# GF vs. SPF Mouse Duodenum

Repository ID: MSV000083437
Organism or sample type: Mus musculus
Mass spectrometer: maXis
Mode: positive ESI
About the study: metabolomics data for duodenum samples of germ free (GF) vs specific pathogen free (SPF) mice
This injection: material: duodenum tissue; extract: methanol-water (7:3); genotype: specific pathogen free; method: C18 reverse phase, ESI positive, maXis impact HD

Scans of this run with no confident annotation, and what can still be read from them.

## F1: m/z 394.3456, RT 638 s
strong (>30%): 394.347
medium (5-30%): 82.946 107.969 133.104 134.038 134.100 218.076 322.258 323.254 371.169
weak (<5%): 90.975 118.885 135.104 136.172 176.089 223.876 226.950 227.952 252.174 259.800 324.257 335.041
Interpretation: Ion formula probably C28H44N+. A better scan would help confirm this.

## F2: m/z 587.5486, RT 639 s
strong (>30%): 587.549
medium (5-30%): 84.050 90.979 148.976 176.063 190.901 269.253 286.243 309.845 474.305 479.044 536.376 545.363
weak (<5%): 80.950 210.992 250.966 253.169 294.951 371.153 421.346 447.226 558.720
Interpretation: Ion formula probably C36H72N2NaO2+. This ion alone may not settle the call.

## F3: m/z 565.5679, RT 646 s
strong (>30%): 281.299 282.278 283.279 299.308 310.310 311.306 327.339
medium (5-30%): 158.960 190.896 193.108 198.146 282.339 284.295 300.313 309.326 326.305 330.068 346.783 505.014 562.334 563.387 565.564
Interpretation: Ion formula probably C36H73N2O2+.

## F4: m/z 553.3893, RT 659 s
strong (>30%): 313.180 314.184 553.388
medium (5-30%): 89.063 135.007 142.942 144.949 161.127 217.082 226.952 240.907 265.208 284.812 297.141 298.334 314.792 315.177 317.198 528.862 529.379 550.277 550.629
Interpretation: Ion formula probably C30H58NaO5S+. A better scan would help confirm this.
Peak assignments: 142.942 C2NaO4S+; 313.180 C15H30NaO3S+; 553.388 C30H58NaO5S+ precursor
Ranked candidates for C30H58O5S [M+Na]+: Didodecyl 3,3'-sulphinylbispropionate, CCCCCCCCCCCCOC(=O)CC[S+]([O-])CCC(=O)OCCCCCCCCCCCC: 0.24; none of these: 0.76

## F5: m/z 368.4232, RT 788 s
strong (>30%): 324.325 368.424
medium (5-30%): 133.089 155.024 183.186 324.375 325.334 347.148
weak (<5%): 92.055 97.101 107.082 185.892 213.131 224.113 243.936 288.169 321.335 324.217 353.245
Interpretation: Small ions: 107.082 C3H11N2O2+, 97.101 C7H13+.

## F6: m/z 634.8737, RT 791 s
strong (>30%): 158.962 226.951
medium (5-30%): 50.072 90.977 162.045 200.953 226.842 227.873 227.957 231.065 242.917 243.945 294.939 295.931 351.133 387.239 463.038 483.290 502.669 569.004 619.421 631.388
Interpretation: Likely inorganic or metal-containing ion.
